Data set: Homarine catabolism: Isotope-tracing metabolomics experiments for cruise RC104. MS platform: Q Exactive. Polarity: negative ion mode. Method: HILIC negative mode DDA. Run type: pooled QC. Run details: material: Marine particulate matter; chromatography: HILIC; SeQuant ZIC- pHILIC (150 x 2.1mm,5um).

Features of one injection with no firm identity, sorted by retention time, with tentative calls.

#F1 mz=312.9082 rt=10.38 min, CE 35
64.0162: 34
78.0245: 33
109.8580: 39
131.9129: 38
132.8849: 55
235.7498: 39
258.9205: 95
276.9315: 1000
Reads as inorganic or metal-containing ion. Estimated probability 0.80.

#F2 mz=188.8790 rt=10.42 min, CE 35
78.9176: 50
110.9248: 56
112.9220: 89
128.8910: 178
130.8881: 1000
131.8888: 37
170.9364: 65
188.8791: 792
Reads as inorganic or metal-containing ion. Estimated probability 0.80.

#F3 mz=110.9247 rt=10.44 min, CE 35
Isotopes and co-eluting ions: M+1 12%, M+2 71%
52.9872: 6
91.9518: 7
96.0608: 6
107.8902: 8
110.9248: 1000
Reads as inorganic or metal-containing ion. Estimated probability 0.65.
